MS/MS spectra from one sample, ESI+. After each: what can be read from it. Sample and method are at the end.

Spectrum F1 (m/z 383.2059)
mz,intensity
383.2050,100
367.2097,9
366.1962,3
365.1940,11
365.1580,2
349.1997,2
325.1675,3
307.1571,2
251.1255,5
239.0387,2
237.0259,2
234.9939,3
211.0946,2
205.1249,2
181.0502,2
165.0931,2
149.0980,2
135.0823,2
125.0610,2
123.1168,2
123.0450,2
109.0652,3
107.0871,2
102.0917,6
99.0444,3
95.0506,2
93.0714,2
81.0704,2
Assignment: Ion formula probably C18H32NaO7+. A better scan would help confirm this. RT = 2.2 min

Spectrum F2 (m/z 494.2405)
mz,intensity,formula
298.1566,15,
298.1202,5,
297.1534,60,C12H25O8+ loss of C13H11NO
297.1169,18,C11H21O9+ loss of C14H15N
280.1413,25,
279.1378,100,
279.1081,10,C11H19O8+
267.1566,27,
253.1220,6,C17H17O2+
251.1264,5,
238.0940,5,
237.0909,25,C16H13O2+
225.0909,15,C15H13O2+
211.0754,21,C14H11O2+
199.0784,7,
191.1093,5,
185.0809,17,C9H13O4+
180.0867,6,C6H14NO5+
177.0910,16,C11H13O2+
149.0600,5,C9H9O2+
145.0496,11,C6H9O4+
133.0649,43,C9H9O+
132.0578,5,
131.0492,13,C9H7O+
127.0391,9,C6H7O3+
107.0494,18,C7H7O+
97.0289,8,C5H5O2+
85.0290,27,C4H5O2+
Assignment: Likely formula C25H32O9 ([M+NH4]+, ion C25H36NO9+). RT = 2.3 min

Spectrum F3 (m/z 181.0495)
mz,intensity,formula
181.0494,100,precursor
171.0651,19,
165.0910,11,
163.1117,5,
163.0754,8,
155.0702,19,
140.0467,14,C7H8O3+•
137.0960,8,
135.0804,8,
125.0598,14,C7H9O2+ loss of C2O2
123.0806,22,
123.0442,57,C7H7O2+ loss of C2H2O2
121.1014,14,
121.0650,5,
119.0857,6,
113.9639,8,
111.0446,5,C6H7O2+ loss of C3H2O2
110.0365,5,
109.0650,6,C7H9O+ loss of C2O3
107.0859,8,
105.0702,5,
99.0444,10,C5H7O2+ loss of C4H2O2
97.0652,11,C6H9O+ loss of C3O3
95.0859,10,
95.0496,45,C6H7O+ loss of C3H2O3
93.0703,10,C7H9+ loss of C2O4
85.0289,8,C4H5O2+ loss of C5H4O2
81.0705,8,C6H9+ loss of C3O4
Assignment: [M+H-H2O]+ of C9H10O5; probably Syringic acid, COc1cc(C(=O)O)cc(OC)c1O or a near isomer. RT = 2.3 min.
Ranked candidates for C9H10O5 [M+H-H2O]+: Syringic acid, COc1cc(C(=O)O)cc(OC)c1O 37%; 3-Hydroxy-4,5-dimethoxybenzoic acid, COc1cc(C(=O)O)cc(O)c1OC 4%; none of these 59%

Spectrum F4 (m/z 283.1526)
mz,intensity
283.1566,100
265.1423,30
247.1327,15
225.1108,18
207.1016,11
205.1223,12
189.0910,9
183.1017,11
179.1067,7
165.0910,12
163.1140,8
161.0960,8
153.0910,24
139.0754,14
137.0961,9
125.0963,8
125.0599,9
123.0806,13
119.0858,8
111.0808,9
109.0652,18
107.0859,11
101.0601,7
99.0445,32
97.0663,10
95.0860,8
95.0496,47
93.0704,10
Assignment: Precursor loses H2O to 265.1423, 2 H2O to 247.1327. Fragments with one fitting formula: 137.0961 C9H13O+, 125.0599 C7H9O2+, 119.0858 C9H11+, 111.0808 C7H11O+, 109.0652 C7H9O+, 107.0859 C8H11+, 101.0601 C5H9O2+, 99.0445 C5H7O2+, 95.0860 C7H11+, 95.0496 C6H7O+, 93.0704 C7H9+. No confident formula. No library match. RT = 2.3 min

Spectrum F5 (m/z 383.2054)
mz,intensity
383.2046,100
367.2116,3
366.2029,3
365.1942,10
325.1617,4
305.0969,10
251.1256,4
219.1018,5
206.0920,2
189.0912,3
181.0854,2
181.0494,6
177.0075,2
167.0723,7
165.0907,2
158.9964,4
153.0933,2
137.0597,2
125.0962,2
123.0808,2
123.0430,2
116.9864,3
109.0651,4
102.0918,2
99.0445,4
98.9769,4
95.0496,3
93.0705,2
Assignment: Ion formula probably C18H32NaO7+. A better scan would help confirm this. RT = 2.4 min

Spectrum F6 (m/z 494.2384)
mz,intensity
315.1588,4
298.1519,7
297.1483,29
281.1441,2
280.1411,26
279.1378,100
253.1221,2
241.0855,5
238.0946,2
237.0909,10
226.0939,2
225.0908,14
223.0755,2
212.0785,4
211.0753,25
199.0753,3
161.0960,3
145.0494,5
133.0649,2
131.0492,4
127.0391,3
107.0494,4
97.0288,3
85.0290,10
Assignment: Likely formula C25H32O9 ([M+NH4]+, ion C25H36NO9+). RT = 2.4 min

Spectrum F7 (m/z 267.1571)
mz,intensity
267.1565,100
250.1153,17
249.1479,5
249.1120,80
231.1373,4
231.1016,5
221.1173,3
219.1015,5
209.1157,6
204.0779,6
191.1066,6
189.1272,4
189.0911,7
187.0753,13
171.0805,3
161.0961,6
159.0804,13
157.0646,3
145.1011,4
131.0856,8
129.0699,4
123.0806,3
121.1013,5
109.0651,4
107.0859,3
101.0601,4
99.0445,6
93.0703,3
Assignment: Ion formula probably C13H24NaO4+. A better scan would help confirm this. RT = 2.4 min

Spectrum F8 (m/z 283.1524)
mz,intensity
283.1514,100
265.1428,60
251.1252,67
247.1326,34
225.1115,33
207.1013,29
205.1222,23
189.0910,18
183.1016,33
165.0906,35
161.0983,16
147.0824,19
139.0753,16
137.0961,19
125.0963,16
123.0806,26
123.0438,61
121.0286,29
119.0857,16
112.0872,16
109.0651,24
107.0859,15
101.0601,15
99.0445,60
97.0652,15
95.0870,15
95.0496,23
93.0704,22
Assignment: Precursor loses H2O to 265.1428, 2 H2O to 247.1326. Fragments with one fitting formula: 137.0961 C9H13O+, 119.0857 C9H11+, 109.0651 C7H9O+, 107.0859 C8H11+, 101.0601 C5H9O2+, 99.0445 C5H7O2+, 97.0652 C6H9O+, 93.0704 C7H9+. No confident formula. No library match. RT = 2.4 min

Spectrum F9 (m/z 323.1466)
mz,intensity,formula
323.1466,100,precursor
307.1566,5,
306.1440,4,C15H23NaO5+•
305.1361,16,C15H22NaO5+ loss of H2O
181.0495,9,C9H9O4+ loss of C6H15NaO2
165.0909,4,C10H13O2+ loss of C5H11NaO4
153.0910,4,
151.0774,3,
149.0961,4,
137.0977,3,
137.0614,3,
136.0618,5,
135.0805,4,
127.0754,3,C7H11O2+ loss of C8H13NaO4
125.0963,4,
125.0598,3,C7H9O2+ loss of C8H15NaO4
123.0805,5,
121.0650,3,C8H9O+
111.0806,3,C7H11O+
109.0651,7,C7H9O+
107.0870,4,
99.0445,8,C5H7O2+
97.0663,3,
95.0497,5,C6H7O+
93.0703,3,C7H9+
85.0654,3,C5H9O+
83.0497,3,C5H7O+
81.0704,3,C6H9+
Assignment: Likely formula C15H24O6 ([M+Na]+, ion C15H24NaO6+). RT = 2.4 min

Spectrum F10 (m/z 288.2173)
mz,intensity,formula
253.1427,40,
243.1589,29,C13H23O4+ loss of C2H7N
235.1327,28,
225.1481,73,C13H21O3+ loss of C2H9NO
217.1224,32,
209.1539,34,C13H21O2+ loss of C2H9NO2
207.1379,100,C13H19O2+ loss of C2H11NO2
189.1276,30,C13H17O+ loss of C2H13NO3
181.0495,45,
167.1065,29,
149.0961,48,
141.0910,32,C8H13O2+ loss of C7H17NO2
139.0391,38,C7H7O3+ loss of C8H23NO
137.0598,32,C8H9O2+ loss of C7H21NO2
135.0441,59,C8H7O2+ loss of C7H23NO2
127.0406,23,
125.0962,27,
123.0806,34,
123.0443,39,C7H7O2+ loss of C8H23NO2
121.0664,28,
111.0807,29,C7H11O+ loss of C8H19NO3
109.0652,29,C7H9O+ loss of C8H21NO3
101.0601,31,C5H9O2+ loss of C10H21NO2
99.0445,62,C5H7O2+ loss of C10H23NO2
97.0652,46,C6H9O+ loss of C9H21NO3
95.0861,31,C7H11+ loss of C8H19NO4
95.0496,28,C6H7O+ loss of C9H23NO3
81.0705,32,C6H9+
Assignment: Likely formula C15H26O4 ([M+NH4]+, ion C15H30NO4+). RT = 2.5 min

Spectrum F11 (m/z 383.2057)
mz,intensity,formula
383.2042,100,precursor
366.2037,3,
365.1935,13,C18H30NaO6+ loss of H2O
347.1847,3,
325.1620,3,C15H26NaO6+ loss of C3H6O
283.1569,2,
251.1250,4,C12H20NaO4+ loss of C6H12O3
206.0944,2,C12H14O3+•
183.1012,3,C10H15O3+
181.0855,2,C10H13O3+
181.0520,2,
167.1069,2,C10H15O2+
167.0720,2,
165.0930,3,
163.0742,2,
153.0911,2,
149.0981,2,
135.0805,3,
125.0962,3,
125.0606,2,C7H9O2+
123.0806,3,
123.0434,3,C7H7O2+
109.0651,4,C7H9O+
107.0870,2,
99.0444,6,C5H7O2+
95.0496,3,C6H7O+
93.0703,2,C7H9+
83.0497,2,C5H7O+
Assignment: Ion formula probably C18H32NaO7+. RT = 2.5 min

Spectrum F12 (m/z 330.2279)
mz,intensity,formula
330.2234,31,
287.1272,32,
285.1115,24,
277.1259,16,
255.1015,31,
253.0897,42,
227.1066,32,
225.0909,19,
211.0750,28,
209.1203,26,
195.0807,17,
189.0910,34,
175.1201,18,
163.0753,32,C10H11O2+ loss of C7H21NO3
155.1065,32,C9H15O2+ loss of C8H17NO3
151.1137,21,
151.0753,100,C9H11O2+ loss of C8H21NO3
151.0390,21,C8H7O3+ loss of C9H25NO2
149.0597,27,C9H9O2+ loss of C8H23NO3
137.0597,92,C8H9O2+ loss of C9H23NO3
127.0755,26,C7H11O2+
123.0806,18,
109.1028,20,
109.0663,21,
107.0859,20,C8H11+
99.0445,25,C5H7O2+
95.0860,19,C7H11+
93.0713,17,
Assignment: Ion formula probably C17H32NO5+. RT = 2.5 min

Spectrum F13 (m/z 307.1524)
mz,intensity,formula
307.1513,100,precursor
291.2001,3,
289.1461,6,
249.1100,3,C12H18NaO4+ loss of C3H6O
211.0753,4,
205.1221,3,C13H17O2+ loss of C2H7NaO3
193.1383,5,
181.0494,4,C9H9O4+ loss of C6H15NaO
167.0681,8,C7H12NaO3+ loss of C8H12O2
163.1116,3,C11H15O+ loss of C4H9NaO4
153.0910,2,
151.0753,2,C9H11O2+ loss of C6H13NaO3
149.0961,3,
135.0804,3,
127.0755,3,C7H11O2+ loss of C8H13NaO3
125.0962,3,
123.1170,3,C9H15+ loss of C6H9NaO5
123.0806,5,
121.1013,2,
109.0651,5,C7H9O+ loss of C8H15NaO4
107.0858,3,C8H11+
102.0917,4,
99.0445,7,C5H7O2+
95.0860,2,C7H11+
95.0496,3,C6H7O+
93.0704,3,C7H9+
85.0654,2,C5H9O+
81.0704,2,C6H9+
Assignment: Likely formula C15H24O5 ([M+Na]+, ion C15H24NaO5+). RT = 2.5 min

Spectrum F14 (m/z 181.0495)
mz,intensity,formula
181.0495,100,precursor
171.0651,20,
165.0909,5,
163.0753,3,
153.0547,3,C8H9O3+ loss of CO
142.0261,2,C6H6O4+•
138.0312,3,C7H6O3+•
137.0961,4,
135.0805,5,
125.0598,7,C7H9O2+ loss of C2O2
123.0805,6,
123.0443,6,C7H7O2+ loss of C2H2O2
121.1013,8,
121.0650,3,
119.0857,2,
113.9640,3,
111.0447,3,C6H7O2+ loss of C3H2O2
110.0366,4,C6H6O2+•
107.0859,3,
99.0445,7,C5H7O2+ loss of C4H2O2
97.0652,6,C6H9O+ loss of C3O3
95.0860,4,
95.0496,7,C6H7O+ loss of C3H2O3
93.0703,4,C7H9+ loss of C2O4
85.0289,6,C4H5O2+ loss of C5H4O2
82.0418,3,
81.0705,2,C6H9+ loss of C3O4
79.0548,2,C6H7+ loss of C3H2O4
Assignment: The ion is C9H9O4+. RT = 2.5 min

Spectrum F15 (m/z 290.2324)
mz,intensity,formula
228.1674,18,
227.1640,100,C13H23O3+ loss of C2H9NO
210.1569,9,
209.1535,54,C13H21O2+ loss of C2H11NO2
191.1429,12,C13H19O+ loss of C2H13NO3
181.0495,4,
173.1324,6,C13H17+ loss of C2H15NO4
169.1221,4,
167.1431,5,
151.1118,13,C10H15O+ loss of C5H17NO3
149.1326,6,C11H17+ loss of C4H15NO4
139.0391,4,
136.0618,4,
133.1013,7,
128.1152,6,
127.1119,60,C8H15O+ loss of C7H17NO3
127.0757,5,C7H11O2+ loss of C8H21NO2
125.0963,4,
123.0806,12,
121.1014,4,
110.1048,5,
109.1015,44,C8H13+ loss of C7H19NO4
109.0650,3,
107.0859,4,
99.0808,4,C6H11O+ loss of C9H21NO3
99.0445,7,C5H7O2+ loss of C10H25NO2
93.0704,4,
85.0653,4,C5H9O+
Assignment: Likely formula C15H28O4 ([M+NH4]+, ion C15H32NO4+). RT = 2.6 min

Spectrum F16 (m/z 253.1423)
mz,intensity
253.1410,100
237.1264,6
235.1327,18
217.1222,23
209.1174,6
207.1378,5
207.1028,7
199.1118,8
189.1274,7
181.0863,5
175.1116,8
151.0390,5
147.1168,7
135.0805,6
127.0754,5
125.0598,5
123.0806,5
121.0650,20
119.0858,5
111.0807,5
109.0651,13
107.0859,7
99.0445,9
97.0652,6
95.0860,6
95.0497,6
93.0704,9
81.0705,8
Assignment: Precursor loses H2O to 235.1327, 2 H2O to 217.1222, 3 H2O to 199.1118, CH2O2 + H2O to 189.1274. Tentative formulas, best first: C14H21O4+ (91% of fragment height). Under C14H21O4+: assigned ions: 235.1327 C14H19O3+, 217.1222 C14H17O2+, 209.1174 C12H17O3+, 207.1378 C13H19O2+, 199.1118 C14H15O+, 189.1274 C13H17O+, 181.0863 C10H13O3+, 175.1116 C12H15O+, 151.0390 C8H7O3+, 147.1168 C11H15+, 127.0754 C7H11O2+, 125.0598 C7H9O2+, 121.0650 C8H9O+, 119.0858 C9H11+, 111.0807 C7H11O+, 109.0651 C7H9O+, 107.0859 C8H11+, 99.0445 C5H7O2+, 97.0652 C6H9O+, 95.0860 C7H11+, 95.0497 C6H7O+, 93.0704 C7H9+, 81.0705 C6H9+. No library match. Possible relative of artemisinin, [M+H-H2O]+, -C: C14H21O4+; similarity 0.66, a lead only. RT = 2.6 min

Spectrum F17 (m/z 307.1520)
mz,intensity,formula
307.1515,100,precursor
291.2002,5,
291.1628,5,
289.1464,8,
249.1098,17,C12H18NaO4+ loss of C3H6O
181.0496,22,C9H9O4+ loss of C6H15NaO
167.0685,5,C7H12NaO3+ loss of C8H12O2
165.0910,5,C10H13O2+ loss of C5H11NaO3
163.1118,6,C11H15O+ loss of C4H9NaO4
151.0760,5,C9H11O2+ loss of C6H13NaO3
149.0961,6,
145.1030,5,
135.0804,5,
127.0772,5,
127.0391,9,C6H7O3+ loss of C9H17NaO2
125.0962,8,
123.0807,9,
121.1014,5,
119.0858,5,C9H11+ loss of C6H13NaO5
109.0652,11,C7H9O+ loss of C8H15NaO4
107.0859,6,C8H11+
103.0394,6,C4H7O3+
99.0445,16,C5H7O2+
95.0860,5,C7H11+
95.0497,8,C6H7O+
93.0704,5,C7H9+
85.0654,5,C5H9O+
85.0290,7,C4H5O2+
Assignment: Likely formula C15H24O5 ([M+Na]+, ion C15H24NaO5+). RT = 2.6 min

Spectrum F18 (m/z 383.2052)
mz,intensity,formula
383.2040,100,precursor
366.2032,4,
365.1941,15,C18H30NaO6+ loss of H2O
347.1860,3,
325.1681,3,
301.1384,4,
251.1252,7,C12H20NaO4+ loss of C6H12O3
183.1013,4,C10H15O3+
181.0495,17,C9H9O4+
165.0907,4,C10H13O2+
153.0931,4,
149.0981,4,
139.0755,3,C8H11O2+
137.0598,4,C8H9O2+
135.0807,4,
127.0755,3,C7H11O2+
125.0963,4,
125.0614,3,
123.0807,5,
123.0443,8,C7H7O2+
111.0810,3,C7H11O+
109.0651,7,C7H9O+
107.0859,5,C8H11+
99.0445,11,C5H7O2+
97.0652,4,C6H9O+
95.0870,4,
95.0497,6,C6H7O+
93.0703,4,C7H9+
Assignment: Ion formula probably C18H32NaO7+. RT = 2.6 min

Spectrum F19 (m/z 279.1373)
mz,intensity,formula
279.1396,96,precursor
263.1664,39,
263.1297,37,
245.1569,37,
245.1180,26,
237.0909,60,C16H13O2+ loss of C3H6
234.1348,60,
225.0910,100,C15H13O2+ loss of C4H6
211.0755,65,C14H11O2+ loss of C5H8
179.1068,24,C11H15O2+ loss of C8H4
177.0912,39,C11H13O2+ loss of C8H6
165.0911,29,C10H13O2+ loss of C9H6
159.0802,24,C11H11O+ loss of C8H8O
157.1012,25,C12H13+ loss of C7H6O2
149.0960,25,
137.0960,24,C9H13O+ loss of C10H6O
135.0805,44,
131.0492,25,C9H7O+ loss of C10H12O
127.1119,32,
125.0962,32,
123.0806,30,
109.0651,52,C7H9O+ loss of C12H10O
107.0859,32,C8H11+ loss of C11H8O2
107.0495,35,C7H7O+ loss of C12H12O
99.0445,96,C5H7O2+ loss of C14H12
95.0860,27,C7H11+ loss of C12H8O2
95.0496,37,C6H7O+ loss of C13H12O
81.0705,27,C6H9+ loss of C13H10O2
Assignment: Ion formula probably C19H19O2+. A better scan would help confirm this. RT = 2.6 min

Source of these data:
Listed for the study as a whole: Homo sapiens, environmental samples
MS platform: Orbitrap (Q-Exactive)
Preparation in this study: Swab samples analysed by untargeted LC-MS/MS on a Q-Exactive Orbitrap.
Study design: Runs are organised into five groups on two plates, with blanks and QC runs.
Material: swab
Accession: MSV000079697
